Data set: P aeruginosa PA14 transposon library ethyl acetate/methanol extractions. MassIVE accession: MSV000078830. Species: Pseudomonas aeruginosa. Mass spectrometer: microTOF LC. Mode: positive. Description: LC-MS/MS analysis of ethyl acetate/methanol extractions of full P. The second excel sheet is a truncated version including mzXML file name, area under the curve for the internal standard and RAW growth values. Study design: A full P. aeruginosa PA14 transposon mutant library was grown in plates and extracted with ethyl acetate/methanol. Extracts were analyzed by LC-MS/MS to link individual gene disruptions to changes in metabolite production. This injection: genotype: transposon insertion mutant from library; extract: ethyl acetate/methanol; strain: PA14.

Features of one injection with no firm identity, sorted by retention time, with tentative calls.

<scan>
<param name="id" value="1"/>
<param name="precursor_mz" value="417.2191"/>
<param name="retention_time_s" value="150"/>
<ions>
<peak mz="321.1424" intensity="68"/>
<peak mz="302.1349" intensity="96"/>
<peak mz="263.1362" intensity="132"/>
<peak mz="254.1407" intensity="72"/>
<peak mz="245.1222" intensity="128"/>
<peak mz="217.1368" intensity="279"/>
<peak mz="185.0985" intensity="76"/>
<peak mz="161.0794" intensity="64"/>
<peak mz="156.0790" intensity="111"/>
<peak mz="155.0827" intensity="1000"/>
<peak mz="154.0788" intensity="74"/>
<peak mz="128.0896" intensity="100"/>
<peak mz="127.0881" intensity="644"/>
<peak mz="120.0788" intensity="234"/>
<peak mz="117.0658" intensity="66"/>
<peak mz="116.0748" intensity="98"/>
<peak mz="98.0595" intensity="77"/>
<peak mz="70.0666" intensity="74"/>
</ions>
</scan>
C21H29N4O5+; most likely C21H28N4O5 as [M+H]+. No structure assigned. This scan alone may not settle the call. Confidence 0.70.
Candidates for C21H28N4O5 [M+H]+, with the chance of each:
NC(Cc1ccccc1)C(=O)N1CCCC1C(=O)NCC(=O)N1CCCC1C(=O)O (0.15)
NCC(=O)N1CCCC1C(=O)NC(Cc1ccccc1)C(=O)N1CCCC1C(=O)O (in silico) (0.03)
O=C(CNC(=O)C1CCCN1)NC(Cc1ccccc1)C(=O)N1CCCC1C(=O)O (in silico) (0.03)
none of these (0.79)
Annotated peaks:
70.0666 C4H8N+
98.0595 C5H8NO+
117.0658 C4H9N2O2+
127.0881 C6H11N2O+
155.0827 C7H11N2O2+
156.0790 C11H10N+
245.1222 C9H17N4O4+
254.1407 C13H20NO4+
321.1424 C16H21N2O5+

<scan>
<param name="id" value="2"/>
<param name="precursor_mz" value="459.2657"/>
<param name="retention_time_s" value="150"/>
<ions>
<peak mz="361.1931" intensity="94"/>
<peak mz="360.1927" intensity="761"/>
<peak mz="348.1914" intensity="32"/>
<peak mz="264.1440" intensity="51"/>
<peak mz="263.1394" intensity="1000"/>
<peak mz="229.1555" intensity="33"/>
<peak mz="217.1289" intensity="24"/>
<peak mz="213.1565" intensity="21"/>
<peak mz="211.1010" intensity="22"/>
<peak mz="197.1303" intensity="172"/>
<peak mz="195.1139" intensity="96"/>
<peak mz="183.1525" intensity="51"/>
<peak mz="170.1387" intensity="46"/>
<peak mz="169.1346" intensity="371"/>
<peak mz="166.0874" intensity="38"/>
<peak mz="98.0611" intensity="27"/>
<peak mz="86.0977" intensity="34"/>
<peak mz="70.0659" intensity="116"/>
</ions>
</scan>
Ion formula probably C24H35N4O5+. This scan alone may not settle the call. Confidence 0.73.
Candidates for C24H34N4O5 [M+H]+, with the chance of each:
CC(C)C(N)C(=O)N1CCCC1C(=O)N1CCCC1C(=O)NC(Cc1ccccc1)C(=O)O (in silico) (0.07)
CC(C)C(N)C(=O)N1CCCC1C(=O)NC(Cc1ccccc1)C(=O)N1CCCC1C(=O)O (in silico) (0.03)
none of these (0.90)
Annotated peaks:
70.0659 C4H8N+
169.1346 C9H17N2O+
195.1139 C10H15N2O2+
263.1394 C14H19N2O3+
360.1927 C19H26N3O4+
361.1931 C23H25N2O2+

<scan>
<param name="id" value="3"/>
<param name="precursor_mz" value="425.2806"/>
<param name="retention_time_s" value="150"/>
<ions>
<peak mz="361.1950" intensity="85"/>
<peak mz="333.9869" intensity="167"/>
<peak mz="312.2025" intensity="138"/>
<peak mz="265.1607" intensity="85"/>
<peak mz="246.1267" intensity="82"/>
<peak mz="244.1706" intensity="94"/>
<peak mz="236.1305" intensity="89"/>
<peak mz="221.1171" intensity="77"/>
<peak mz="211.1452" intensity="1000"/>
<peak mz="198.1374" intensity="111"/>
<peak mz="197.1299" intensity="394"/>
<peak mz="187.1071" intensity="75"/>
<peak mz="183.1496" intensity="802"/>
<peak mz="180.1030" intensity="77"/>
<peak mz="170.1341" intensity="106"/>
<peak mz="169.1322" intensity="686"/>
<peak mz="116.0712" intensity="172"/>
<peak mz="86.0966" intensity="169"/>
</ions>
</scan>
C21H37N4O5+; most likely C21H36N4O5 as [M+H]+. No structure assigned. This scan alone may not settle the call. Confidence 0.87.
Candidates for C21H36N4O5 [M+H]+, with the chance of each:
CC(C)CC(N)C(=O)N1CCCC1C(=O)NC(C(=O)N1CCCC1C(=O)O)C(C)C (in silico) (0.12)
CCC(C)C(N)C(=O)N1CCCC1C(=O)NC(C(=O)N1CCCC1C(=O)O)C(C)C (in silico) (0.04)
none of these (0.84)
Annotated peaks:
86.0966 C5H12N+
116.0712 C5H10NO2+
169.1322 C9H17N2O+
180.1030 C10H14NO2+
183.1496 C10H19N2O+
187.1071 C8H15N2O3+
197.1299 C10H17N2O2+
211.1452 C11H19N2O2+
221.1171 C13H17O3+
236.1305 C13H18NO3+
244.1706 C16H22NO+
265.1607 C19H21O+

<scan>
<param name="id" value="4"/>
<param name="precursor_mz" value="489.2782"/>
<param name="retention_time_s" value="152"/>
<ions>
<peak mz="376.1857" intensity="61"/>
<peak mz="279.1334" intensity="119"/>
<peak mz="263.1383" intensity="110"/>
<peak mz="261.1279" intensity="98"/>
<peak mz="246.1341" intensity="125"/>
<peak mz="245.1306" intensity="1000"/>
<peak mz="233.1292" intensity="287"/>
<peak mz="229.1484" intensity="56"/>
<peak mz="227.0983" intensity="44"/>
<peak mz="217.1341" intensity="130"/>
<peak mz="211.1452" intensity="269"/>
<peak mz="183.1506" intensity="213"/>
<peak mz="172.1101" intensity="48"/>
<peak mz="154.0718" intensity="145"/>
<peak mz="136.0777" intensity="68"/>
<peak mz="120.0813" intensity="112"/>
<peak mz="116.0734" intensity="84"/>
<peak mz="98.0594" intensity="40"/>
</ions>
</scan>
[M+H]+ of C25H36N4O6; a weak lead is CC(C)CC(N)C(=O)N1CCCC1C(=O)NC(Cc1ccc(O)cc1)C(=O)N1CCCC1C(=O)O or something close to it. Class: Polypeptides. Confidence 0.52.
Candidates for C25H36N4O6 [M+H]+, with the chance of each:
CC(C)CC(N)C(=O)N1CCCC1C(=O)NC(Cc1ccc(O)cc1)C(=O)N1CCCC1C(=O)O (0.18)
CCC(C)C(N)C(=O)N1CCCC1C(=O)NC(Cc1ccc(O)cc1)C(=O)N1CCCC1C(=O)O (in silico) (0.04)
none of these (0.78)
Annotated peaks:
98.0594 C5H8NO+
120.0813 C8H10N+
154.0718 C4H12NO5+
183.1506 C10H19N2O+
211.1452 C11H19N2O2+
217.1341 C13H17N2O+
227.0983 C5H15N4O6+
233.1292 C13H17N2O2+
261.1279 C19H17O+
263.1383 C14H19N2O3+
279.1334 C14H19N2O4+
376.1857 C19H26N3O5+

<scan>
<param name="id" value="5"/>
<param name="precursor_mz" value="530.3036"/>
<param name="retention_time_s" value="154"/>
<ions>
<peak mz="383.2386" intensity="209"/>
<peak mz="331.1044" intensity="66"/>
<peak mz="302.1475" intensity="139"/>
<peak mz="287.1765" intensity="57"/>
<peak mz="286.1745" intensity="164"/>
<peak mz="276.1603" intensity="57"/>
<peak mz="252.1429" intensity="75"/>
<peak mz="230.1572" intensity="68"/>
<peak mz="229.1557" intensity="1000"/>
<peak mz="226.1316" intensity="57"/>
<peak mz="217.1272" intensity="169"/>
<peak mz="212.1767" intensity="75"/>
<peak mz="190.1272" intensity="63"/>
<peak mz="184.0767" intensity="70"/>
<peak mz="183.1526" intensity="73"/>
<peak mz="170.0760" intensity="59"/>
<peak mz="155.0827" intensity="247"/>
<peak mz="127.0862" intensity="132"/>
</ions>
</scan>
[M+H]+ of C27H39N5O6; a weak lead is CCC(C)C(NC(=O)C1CCCN1C(=O)CNC(=O)C1CCCN1C(=O)C(N)Cc1ccccc1)C(=O)O or something close to it. Class: Polypeptides. This scan alone may not settle the call. Confidence 0.52.
Candidates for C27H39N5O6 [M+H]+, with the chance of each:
CCC(C)C(NC(=O)C1CCCN1C(=O)CNC(=O)C1CCCN1C(=O)C(N)Cc1ccccc1)C(=O)O (0.33)
CC(C)CC(NC(=O)C1CCCN1C(=O)CNC(=O)C1CCCN1C(=O)C(N)Cc1ccccc1)C(=O)O (in silico) (0.07)
CCC(C)C(NC(=O)C1CCCN1C(=O)C(Cc1ccccc1)NC(=O)C1CCCN1C(=O)CN)C(=O)O (0.03)
none of these (0.57)
Annotated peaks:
127.0862 C6H11N2O+
155.0827 C7H11N2O2+
170.0760 C3H12N3O5+
184.0767 C12H10NO+
212.1767 C11H22N3O+
217.1272 C8H17N4O3+
229.1557 C11H21N2O3+
276.1603 C16H22NO3+
331.1044 C15H15N4O5+
383.2386 C21H35O6+

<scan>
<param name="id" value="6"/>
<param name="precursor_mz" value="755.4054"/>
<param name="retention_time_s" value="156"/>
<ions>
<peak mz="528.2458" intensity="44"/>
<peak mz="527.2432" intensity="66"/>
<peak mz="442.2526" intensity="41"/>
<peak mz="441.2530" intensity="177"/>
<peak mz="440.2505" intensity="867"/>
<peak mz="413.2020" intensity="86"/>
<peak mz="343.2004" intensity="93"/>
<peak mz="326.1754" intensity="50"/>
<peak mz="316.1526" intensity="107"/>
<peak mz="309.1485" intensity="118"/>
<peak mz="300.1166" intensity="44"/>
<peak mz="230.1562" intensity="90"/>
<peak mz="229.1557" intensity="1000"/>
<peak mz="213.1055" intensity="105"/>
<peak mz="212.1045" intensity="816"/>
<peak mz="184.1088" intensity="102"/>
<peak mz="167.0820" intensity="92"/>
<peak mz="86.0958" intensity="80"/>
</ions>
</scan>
C33H55N8O12+; most likely C33H54N8O12 as [M+H]+. No structure assigned. Confidence 0.89.
Annotated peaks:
86.0958 C5H12N+
167.0820 C8H11N2O2+
184.1088 C8H14N3O2+
229.1557 C11H21N2O3+

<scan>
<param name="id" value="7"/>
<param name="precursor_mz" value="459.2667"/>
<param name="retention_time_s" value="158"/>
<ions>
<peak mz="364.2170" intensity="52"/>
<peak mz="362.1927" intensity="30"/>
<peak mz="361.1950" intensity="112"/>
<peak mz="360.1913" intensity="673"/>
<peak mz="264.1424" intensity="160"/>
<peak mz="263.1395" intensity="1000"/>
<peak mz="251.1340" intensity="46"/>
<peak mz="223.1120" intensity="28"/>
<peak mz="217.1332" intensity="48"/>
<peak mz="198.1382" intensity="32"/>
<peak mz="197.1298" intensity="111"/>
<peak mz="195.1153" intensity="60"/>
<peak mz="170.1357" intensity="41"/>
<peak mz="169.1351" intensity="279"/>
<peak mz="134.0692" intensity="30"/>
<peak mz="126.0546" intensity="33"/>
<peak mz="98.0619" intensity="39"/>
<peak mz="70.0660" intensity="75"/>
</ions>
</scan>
Ion formula probably C24H35N4O5+. This scan alone may not settle the call. Confidence 0.83.
Candidates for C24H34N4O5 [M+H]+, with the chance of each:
CC(C)C(N)C(=O)N1CCCC1C(=O)N1CCCC1C(=O)NC(Cc1ccccc1)C(=O)O (in silico) (0.08)
CC(C)C(NC(=O)C1CCCN1)C(=O)N1CCCC1C(=O)NC(Cc1ccccc1)C(=O)O (in silico) (0.04)
CC(C)C(N)C(=O)N1CCCC1C(=O)NC(Cc1ccccc1)C(=O)N1CCCC1C(=O)O (in silico) (0.03)
none of these (0.85)
Annotated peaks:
70.0660 C4H8N+
169.1351 C9H17N2O+
195.1153 C15H15+
197.1298 C10H17N2O2+
217.1332 C13H17N2O+
251.1340 C8H19N4O5+
263.1395 C14H19N2O3+
360.1913 C19H26N3O4+

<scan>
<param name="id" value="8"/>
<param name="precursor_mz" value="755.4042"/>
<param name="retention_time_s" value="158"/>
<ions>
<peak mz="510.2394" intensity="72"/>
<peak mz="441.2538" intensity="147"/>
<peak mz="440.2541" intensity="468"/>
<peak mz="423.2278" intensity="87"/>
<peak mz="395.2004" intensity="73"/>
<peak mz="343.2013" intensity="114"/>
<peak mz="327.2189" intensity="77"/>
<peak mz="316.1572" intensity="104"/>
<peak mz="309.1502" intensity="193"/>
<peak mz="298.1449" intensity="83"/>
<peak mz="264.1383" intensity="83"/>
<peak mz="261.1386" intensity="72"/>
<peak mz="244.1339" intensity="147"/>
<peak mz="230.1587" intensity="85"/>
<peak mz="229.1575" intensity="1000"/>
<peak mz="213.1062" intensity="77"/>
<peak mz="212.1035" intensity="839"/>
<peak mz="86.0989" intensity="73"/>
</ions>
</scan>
C33H55N8O12+; most likely C33H54N8O12 as [M+H]+. No structure assigned. Confidence 0.84.
Annotated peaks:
212.1035 C9H14N3O3+
229.1575 C16H21O+

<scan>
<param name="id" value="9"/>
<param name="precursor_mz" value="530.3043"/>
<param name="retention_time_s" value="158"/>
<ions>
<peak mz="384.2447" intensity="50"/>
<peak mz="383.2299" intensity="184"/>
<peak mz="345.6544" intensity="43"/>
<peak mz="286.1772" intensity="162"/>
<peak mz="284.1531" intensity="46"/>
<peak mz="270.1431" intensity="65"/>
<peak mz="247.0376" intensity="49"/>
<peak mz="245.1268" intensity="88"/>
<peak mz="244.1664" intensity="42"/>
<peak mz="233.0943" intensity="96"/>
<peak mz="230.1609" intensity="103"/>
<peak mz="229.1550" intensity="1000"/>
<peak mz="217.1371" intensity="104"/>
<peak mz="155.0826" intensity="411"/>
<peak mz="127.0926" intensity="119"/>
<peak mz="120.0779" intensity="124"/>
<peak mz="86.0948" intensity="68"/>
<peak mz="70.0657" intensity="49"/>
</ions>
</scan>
[M+H]+ of C27H39N5O6; a weak lead is CCC(C)C(NC(=O)C1CCCN1C(=O)CNC(=O)C1CCCN1C(=O)C(N)Cc1ccccc1)C(=O)O or something close to it. Class: Polypeptides. Confidence 0.52.
Candidates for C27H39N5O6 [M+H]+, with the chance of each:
CCC(C)C(NC(=O)C1CCCN1C(=O)CNC(=O)C1CCCN1C(=O)C(N)Cc1ccccc1)C(=O)O (0.36)
CC(C)CC(NC(=O)C1CCCN1C(=O)CNC(=O)C1CCCN1C(=O)C(N)Cc1ccccc1)C(=O)O (in silico) (0.08)
CCC(C)C(NC(=O)C1CCCN1C(=O)C(Cc1ccccc1)NC(=O)C1CCCN1C(=O)CN)C(=O)O (0.04)
none of these (0.52)
Annotated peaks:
70.0657 C4H8N+
86.0948 C5H12N+
155.0826 C7H11N2O2+
229.1550 C11H21N2O3+
244.1664 C11H22N3O3+

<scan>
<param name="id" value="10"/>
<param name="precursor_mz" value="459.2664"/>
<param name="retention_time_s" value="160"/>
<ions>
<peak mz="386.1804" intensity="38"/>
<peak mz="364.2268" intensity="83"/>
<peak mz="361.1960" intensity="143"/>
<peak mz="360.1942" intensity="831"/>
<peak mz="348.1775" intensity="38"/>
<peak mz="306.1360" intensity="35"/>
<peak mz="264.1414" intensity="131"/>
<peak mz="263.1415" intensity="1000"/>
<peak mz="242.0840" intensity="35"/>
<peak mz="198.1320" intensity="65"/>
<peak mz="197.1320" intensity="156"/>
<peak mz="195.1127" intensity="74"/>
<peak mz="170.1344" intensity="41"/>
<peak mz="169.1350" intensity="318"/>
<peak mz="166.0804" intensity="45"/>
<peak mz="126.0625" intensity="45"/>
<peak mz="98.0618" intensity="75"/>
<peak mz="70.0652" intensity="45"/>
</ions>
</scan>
Ion formula probably C24H35N4O5+. This scan alone may not settle the call. Confidence 0.77.
Candidates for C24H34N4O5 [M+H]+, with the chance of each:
CC(C)C(N)C(=O)N1CCCC1C(=O)N1CCCC1C(=O)NC(Cc1ccccc1)C(=O)O (in silico) (0.08)
CC(C)C(NC(=O)C1CCCN1)C(=O)N1CCCC1C(=O)NC(Cc1ccccc1)C(=O)O (in silico) (0.04)
CC(C)C(N)C(=O)N1CCCC1C(=O)NC(Cc1ccccc1)C(=O)N1CCCC1C(=O)O (in silico) (0.03)
none of these (0.85)
Annotated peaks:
70.0652 C4H8N+
98.0618 C5H8NO+
166.0804 C4H12N3O4+
169.1350 C9H17N2O+
195.1127 C10H15N2O2+
197.1320 C15H17+

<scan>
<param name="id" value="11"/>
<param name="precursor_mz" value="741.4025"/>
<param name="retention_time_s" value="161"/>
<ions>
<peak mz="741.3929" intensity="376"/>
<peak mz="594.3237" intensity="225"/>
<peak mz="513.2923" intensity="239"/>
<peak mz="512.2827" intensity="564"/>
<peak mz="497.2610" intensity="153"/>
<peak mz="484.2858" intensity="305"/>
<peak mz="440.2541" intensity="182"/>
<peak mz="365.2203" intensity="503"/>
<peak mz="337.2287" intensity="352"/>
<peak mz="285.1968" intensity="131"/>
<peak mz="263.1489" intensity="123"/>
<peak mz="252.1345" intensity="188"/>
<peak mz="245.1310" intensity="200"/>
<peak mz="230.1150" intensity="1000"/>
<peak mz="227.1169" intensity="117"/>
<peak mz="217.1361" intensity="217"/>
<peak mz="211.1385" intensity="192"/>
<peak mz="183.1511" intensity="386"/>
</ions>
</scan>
[M+H]+ of C36H52N8O9; a weak lead is CCC(C)C(NC(=O)C1CCCN1C(=O)CNC(=O)C1CCCN1C(=O)C(N)Cc1ccccc1)C(=O)N1CCCC1C(=O)NC(CC(N)=O)C(=O)O or something close to it. This scan alone may not settle the call. Confidence 0.53.
Candidates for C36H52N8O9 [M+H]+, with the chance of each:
CCC(C)C(NC(=O)C1CCCN1C(=O)CNC(=O)C1CCCN1C(=O)C(N)Cc1ccccc1)C(=O)N1CCCC1C(=O)NC(CC(N)=O)C(=O)O (0.53)
none of these (0.47)
Annotated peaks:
183.1511 C10H19N2O+
227.1169 C14H15N2O+
252.1345 C12H18N3O3+
741.3929 C36H53N8O9+ precursor

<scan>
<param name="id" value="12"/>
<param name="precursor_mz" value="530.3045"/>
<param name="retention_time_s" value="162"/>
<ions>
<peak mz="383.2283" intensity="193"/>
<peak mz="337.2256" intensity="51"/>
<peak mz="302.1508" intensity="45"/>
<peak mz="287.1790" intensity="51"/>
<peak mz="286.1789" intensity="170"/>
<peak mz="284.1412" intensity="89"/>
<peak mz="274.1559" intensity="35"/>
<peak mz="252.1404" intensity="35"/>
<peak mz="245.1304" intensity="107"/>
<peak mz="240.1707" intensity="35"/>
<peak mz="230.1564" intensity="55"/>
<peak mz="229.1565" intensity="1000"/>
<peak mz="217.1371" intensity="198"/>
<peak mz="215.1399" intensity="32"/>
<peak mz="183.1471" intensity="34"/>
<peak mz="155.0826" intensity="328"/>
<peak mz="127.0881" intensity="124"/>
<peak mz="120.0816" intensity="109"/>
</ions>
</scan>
[M+H]+ of C27H39N5O6; a weak lead is CCC(C)C(NC(=O)C1CCCN1C(=O)CNC(=O)C1CCCN1C(=O)C(N)Cc1ccccc1)C(=O)O or something close to it. Class: Polypeptides. Confidence 0.52.
Candidates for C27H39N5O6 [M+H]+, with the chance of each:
CCC(C)C(NC(=O)C1CCCN1C(=O)CNC(=O)C1CCCN1C(=O)C(N)Cc1ccccc1)C(=O)O (0.36)
CC(C)CC(NC(=O)C1CCCN1C(=O)CNC(=O)C1CCCN1C(=O)C(N)Cc1ccccc1)C(=O)O (in silico) (0.08)
CCC(C)C(NC(=O)C1CCCN1C(=O)C(Cc1ccccc1)NC(=O)C1CCCN1C(=O)CN)C(=O)O (0.04)
none of these (0.52)
Annotated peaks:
120.0816 C8H10N+
127.0881 C6H11N2O+
155.0826 C7H11N2O2+
230.1564 C15H20NO+
287.1790 C22H23+
302.1508 C16H20N3O3+

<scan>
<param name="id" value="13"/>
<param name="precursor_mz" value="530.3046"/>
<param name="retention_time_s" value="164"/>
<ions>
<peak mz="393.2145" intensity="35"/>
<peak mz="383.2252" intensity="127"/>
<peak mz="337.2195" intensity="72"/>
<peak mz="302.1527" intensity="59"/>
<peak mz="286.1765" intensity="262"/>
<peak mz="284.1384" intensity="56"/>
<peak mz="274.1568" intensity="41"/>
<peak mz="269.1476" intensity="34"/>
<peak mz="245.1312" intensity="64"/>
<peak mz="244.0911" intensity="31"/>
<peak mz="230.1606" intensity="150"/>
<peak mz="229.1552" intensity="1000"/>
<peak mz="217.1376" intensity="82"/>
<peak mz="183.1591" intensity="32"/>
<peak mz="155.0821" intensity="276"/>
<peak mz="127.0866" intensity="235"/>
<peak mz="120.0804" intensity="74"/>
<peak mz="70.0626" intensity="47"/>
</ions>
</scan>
[M+H]+ of C27H39N5O6; a weak lead is CCC(C)C(NC(=O)C1CCCN1C(=O)CNC(=O)C1CCCN1C(=O)C(N)Cc1ccccc1)C(=O)O or something close to it. Class: Polypeptides. Confidence 0.52.
Candidates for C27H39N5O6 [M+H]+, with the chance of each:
CCC(C)C(NC(=O)C1CCCN1C(=O)CNC(=O)C1CCCN1C(=O)C(N)Cc1ccccc1)C(=O)O (0.36)
CC(C)CC(NC(=O)C1CCCN1C(=O)CNC(=O)C1CCCN1C(=O)C(N)Cc1ccccc1)C(=O)O (in silico) (0.08)
CCC(C)C(NC(=O)C1CCCN1C(=O)C(Cc1ccccc1)NC(=O)C1CCCN1C(=O)CN)C(=O)O (0.04)
none of these (0.52)
Annotated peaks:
120.0804 C8H10N+
127.0866 C6H11N2O+
155.0821 C7H11N2O2+
229.1552 C11H21N2O3+
286.1765 C13H24N3O4+
302.1527 C16H20N3O3+

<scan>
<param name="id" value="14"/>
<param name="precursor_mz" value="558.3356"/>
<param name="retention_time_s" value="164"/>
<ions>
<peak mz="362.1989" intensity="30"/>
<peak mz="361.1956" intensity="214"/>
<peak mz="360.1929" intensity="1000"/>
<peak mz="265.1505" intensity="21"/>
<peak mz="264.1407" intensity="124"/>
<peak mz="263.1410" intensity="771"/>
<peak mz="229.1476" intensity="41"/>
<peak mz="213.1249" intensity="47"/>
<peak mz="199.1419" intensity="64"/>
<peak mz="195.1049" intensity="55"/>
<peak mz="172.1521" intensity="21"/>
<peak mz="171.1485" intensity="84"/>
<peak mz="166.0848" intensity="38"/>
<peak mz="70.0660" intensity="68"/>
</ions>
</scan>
Likely CC(C)C(N)C(=O)NC(C(=O)N1CCCC1C(=O)N1CCCC1C(=O)NC(Cc1ccccc1)C(=O)O)C(C)C or a close isomer (C29H43N5O6, [M+H]+). Class: Polypeptides. Confidence 0.77.
Candidates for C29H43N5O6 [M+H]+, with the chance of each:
CC(C)C(N)C(=O)NC(C(=O)N1CCCC1C(=O)N1CCCC1C(=O)NC(Cc1ccccc1)C(=O)O)C(C)C (0.77)
none of these (0.23)
Annotated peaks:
70.0660 C4H8N+
171.1485 C9H19N2O+
264.1407 C18H18NO+
360.1929 C19H26N3O4+

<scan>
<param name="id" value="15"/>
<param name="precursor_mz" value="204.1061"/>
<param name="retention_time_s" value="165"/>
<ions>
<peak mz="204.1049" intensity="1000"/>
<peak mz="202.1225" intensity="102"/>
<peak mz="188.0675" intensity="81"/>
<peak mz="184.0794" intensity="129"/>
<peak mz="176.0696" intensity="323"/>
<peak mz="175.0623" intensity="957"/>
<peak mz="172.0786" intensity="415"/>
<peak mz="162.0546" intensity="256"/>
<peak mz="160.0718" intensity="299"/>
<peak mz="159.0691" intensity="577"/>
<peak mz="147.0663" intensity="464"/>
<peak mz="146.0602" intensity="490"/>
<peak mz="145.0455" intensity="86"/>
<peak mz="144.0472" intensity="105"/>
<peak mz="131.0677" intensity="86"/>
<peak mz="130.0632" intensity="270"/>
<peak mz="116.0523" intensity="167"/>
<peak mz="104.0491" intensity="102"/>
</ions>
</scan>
Likely calcium adduct ion: CaC8H20O3+. Confidence 0.63.

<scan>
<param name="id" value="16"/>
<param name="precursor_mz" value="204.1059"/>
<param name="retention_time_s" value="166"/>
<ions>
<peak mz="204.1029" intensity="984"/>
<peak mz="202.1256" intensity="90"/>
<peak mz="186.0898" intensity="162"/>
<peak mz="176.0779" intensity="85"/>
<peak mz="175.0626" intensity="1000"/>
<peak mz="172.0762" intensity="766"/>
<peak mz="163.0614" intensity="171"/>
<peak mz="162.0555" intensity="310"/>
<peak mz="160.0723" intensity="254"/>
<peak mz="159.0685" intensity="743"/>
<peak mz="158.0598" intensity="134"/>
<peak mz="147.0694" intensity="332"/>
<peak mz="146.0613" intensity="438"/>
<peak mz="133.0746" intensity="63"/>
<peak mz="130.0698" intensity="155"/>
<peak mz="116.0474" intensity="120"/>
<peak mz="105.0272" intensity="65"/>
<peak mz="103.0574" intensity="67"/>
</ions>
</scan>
Likely calcium adduct ion: CaC8H20O3+. Confidence 0.63.

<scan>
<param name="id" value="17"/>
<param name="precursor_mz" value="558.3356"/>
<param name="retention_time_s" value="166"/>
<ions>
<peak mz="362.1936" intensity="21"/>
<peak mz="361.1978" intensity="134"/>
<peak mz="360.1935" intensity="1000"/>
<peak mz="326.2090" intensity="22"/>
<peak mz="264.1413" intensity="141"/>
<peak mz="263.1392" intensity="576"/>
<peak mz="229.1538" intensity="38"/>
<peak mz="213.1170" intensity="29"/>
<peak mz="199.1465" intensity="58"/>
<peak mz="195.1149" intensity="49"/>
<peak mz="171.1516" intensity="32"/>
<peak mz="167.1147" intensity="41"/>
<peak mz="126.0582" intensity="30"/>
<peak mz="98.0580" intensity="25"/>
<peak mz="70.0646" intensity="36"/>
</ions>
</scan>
Likely CC(C)C(N)C(=O)NC(C(=O)N1CCCC1C(=O)N1CCCC1C(=O)NC(Cc1ccccc1)C(=O)O)C(C)C or a close isomer (C29H43N5O6, [M+H]+). Class: Polypeptides. Confidence 0.77.
Candidates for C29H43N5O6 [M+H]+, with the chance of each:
CC(C)C(N)C(=O)NC(C(=O)N1CCCC1C(=O)N1CCCC1C(=O)NC(Cc1ccccc1)C(=O)O)C(C)C (0.77)
none of these (0.23)
Annotated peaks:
167.1147 C4H15N4O3+
199.1465 C15H19+
263.1392 C14H19N2O3+
360.1935 C19H26N3O4+

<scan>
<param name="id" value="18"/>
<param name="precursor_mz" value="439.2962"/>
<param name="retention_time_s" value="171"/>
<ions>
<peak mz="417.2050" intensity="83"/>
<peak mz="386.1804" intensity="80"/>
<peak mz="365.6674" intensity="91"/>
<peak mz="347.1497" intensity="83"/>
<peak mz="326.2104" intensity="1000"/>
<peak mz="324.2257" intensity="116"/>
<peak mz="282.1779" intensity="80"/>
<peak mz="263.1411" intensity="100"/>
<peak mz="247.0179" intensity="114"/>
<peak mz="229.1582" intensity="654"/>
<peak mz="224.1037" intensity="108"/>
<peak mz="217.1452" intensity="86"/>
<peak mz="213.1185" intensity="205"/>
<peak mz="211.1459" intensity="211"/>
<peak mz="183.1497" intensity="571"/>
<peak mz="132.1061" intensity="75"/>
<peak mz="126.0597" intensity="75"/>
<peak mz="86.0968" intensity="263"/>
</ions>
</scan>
C22H39N4O5+; most likely C22H38N4O5 as [M+H]+. No structure assigned. This scan alone may not settle the call. Confidence 0.81.
Annotated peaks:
86.0968 C5H12N+
183.1497 C10H19N2O+
213.1185 C5H17N4O5+
224.1037 C10H14N3O3+
229.1582 C16H21O+
282.1779 C14H24N3O3+
324.2257 C17H30N3O3+

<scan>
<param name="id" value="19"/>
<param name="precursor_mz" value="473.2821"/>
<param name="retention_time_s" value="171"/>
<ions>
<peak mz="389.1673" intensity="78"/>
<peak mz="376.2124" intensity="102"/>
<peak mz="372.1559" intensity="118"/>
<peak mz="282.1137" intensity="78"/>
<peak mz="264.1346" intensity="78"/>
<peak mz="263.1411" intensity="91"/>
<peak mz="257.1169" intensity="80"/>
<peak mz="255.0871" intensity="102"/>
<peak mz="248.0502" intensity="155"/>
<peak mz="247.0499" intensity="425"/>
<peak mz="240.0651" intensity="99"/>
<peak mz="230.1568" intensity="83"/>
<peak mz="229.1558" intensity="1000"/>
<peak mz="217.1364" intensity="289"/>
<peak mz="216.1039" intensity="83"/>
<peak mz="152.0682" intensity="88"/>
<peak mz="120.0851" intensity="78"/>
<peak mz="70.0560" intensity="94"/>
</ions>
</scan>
Ion formula probably C25H37N4O5+. This scan alone may not settle the call. Confidence 0.71.
Candidates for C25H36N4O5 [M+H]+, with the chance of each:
CCC(C)C(NC(=O)C1CCCN1C(=O)C(Cc1ccccc1)NC(=O)C1CCCN1)C(=O)O (in silico) (0.12)
none of these (0.88)
Annotated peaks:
216.1039 C13H14NO2+
229.1558 C11H21N2O3+
240.0651 C14H10NO3+
255.0871 C13H11N4O2+
257.1169 C16H17O3+
264.1346 C13H18N3O3+
282.1137 C17H16NO3+
372.1559 C19H22N3O5+
376.2124 C21H30NO5+

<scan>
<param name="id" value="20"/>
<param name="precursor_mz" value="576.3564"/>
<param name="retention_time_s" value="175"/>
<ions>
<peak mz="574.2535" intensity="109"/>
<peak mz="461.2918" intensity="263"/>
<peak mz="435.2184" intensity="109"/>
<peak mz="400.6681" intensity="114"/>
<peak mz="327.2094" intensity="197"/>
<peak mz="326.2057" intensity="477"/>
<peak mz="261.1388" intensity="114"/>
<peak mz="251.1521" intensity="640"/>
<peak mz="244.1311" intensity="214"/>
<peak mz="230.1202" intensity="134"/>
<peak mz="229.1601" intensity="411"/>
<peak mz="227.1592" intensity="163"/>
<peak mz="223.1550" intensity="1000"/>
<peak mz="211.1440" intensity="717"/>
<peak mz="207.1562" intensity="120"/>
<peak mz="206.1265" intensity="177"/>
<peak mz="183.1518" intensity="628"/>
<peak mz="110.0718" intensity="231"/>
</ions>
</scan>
C28H46N7O6+; most likely C28H45N7O6 as [M+H]+. No structure assigned. Class: Polypeptides. This scan alone may not settle the call. Confidence 0.89.
Candidates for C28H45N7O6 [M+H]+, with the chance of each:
CC(C)CC(NC(=O)C1CCCN1C(=O)C(CC(C)C)NC(=O)C(N)Cc1cnc[nH]1)C(=O)N1CCCC1C(=O)O (0.30)
CCC(C)C(NC(=O)C1CCCN1C(=O)C(NC(=O)C(N)Cc1cnc[nH]1)C(C)CC)C(=O)N1CCCC1C(=O)O (in silico) (0.03)
CCC(C)C(NC(=O)C(N)Cc1cnc[nH]1)C(=O)N1CCCC1C(=O)NC(CC(C)C)C(=O)N1CCCC1C(=O)O (in silico) (0.03)
none of these (0.64)
Annotated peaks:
110.0718 C5H8N3+
207.1562 C6H19N6O2+
211.1440 C11H19N2O2+
227.1592 C9H19N6O+
229.1601 C16H21O+
261.1388 C18H17N2+

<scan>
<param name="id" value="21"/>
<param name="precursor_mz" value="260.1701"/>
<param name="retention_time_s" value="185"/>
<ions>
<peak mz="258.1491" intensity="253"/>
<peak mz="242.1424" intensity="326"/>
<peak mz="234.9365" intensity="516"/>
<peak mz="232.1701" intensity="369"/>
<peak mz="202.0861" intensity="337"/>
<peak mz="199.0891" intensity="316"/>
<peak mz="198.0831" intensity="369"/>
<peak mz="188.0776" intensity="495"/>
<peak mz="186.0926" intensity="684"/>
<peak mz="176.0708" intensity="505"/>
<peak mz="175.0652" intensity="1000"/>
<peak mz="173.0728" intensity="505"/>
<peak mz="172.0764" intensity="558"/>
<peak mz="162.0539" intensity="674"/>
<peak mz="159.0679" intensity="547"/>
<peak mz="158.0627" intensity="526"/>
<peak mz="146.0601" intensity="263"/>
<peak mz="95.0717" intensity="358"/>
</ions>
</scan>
Likely calcium adduct ion: CaC15H26N+. This scan alone may not settle the call. Confidence 0.61.

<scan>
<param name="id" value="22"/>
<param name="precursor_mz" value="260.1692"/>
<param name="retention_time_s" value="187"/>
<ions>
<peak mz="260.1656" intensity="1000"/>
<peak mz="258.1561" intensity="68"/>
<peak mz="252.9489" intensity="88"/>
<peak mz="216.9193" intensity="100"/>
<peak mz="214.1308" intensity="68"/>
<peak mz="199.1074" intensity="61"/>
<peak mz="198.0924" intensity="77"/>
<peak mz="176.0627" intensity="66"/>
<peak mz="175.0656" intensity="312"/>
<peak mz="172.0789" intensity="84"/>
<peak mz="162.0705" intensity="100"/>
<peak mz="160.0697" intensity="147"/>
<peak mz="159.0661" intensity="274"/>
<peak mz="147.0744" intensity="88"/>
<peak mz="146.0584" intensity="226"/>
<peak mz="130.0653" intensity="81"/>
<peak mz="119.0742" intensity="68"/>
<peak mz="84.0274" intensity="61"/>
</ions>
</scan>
Likely calcium adduct ion: CaC15H26N+. This scan alone may not settle the call. Confidence 0.61.

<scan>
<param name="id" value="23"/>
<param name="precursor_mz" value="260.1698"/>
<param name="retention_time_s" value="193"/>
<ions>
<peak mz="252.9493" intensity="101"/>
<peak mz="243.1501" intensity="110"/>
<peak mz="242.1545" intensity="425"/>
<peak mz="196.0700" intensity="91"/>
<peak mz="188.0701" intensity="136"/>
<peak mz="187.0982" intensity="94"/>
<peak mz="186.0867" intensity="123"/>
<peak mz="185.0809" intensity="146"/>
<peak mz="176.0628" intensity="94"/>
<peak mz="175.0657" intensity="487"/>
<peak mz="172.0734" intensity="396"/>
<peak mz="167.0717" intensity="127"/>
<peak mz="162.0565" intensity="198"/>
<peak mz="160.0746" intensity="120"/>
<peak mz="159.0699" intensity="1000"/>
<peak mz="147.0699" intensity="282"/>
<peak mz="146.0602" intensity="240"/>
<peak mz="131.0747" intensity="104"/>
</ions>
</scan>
Likely calcium adduct ion: CaC15H26N+. Confidence 0.70.

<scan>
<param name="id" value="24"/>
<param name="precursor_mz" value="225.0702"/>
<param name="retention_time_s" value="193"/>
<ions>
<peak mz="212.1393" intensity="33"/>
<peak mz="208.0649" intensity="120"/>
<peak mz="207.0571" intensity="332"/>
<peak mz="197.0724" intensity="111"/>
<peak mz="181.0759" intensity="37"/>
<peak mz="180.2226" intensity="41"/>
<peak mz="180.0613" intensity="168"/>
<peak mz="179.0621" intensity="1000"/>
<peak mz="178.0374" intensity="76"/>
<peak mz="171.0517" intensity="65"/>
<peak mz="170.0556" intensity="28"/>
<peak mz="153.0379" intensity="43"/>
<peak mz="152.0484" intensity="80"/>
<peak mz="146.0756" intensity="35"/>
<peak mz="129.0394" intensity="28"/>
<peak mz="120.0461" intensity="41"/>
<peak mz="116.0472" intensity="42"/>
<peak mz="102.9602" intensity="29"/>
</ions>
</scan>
Likely calcium adduct ion: CaC9H15NO3+. This scan alone may not settle the call. Confidence 0.51.

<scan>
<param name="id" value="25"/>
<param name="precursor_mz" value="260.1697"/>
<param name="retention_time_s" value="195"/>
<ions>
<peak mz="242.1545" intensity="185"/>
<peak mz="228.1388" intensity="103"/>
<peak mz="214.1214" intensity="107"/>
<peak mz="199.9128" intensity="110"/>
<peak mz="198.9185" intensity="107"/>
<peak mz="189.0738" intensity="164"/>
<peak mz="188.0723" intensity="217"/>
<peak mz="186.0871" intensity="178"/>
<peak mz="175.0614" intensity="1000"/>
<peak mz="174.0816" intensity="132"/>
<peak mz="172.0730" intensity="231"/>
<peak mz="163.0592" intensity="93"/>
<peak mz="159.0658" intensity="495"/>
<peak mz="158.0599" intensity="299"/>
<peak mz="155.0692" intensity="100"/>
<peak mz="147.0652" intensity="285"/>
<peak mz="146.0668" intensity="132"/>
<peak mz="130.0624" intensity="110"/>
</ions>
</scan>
Likely calcium adduct ion: CaC15H26N+. This scan alone may not settle the call. Confidence 0.72.
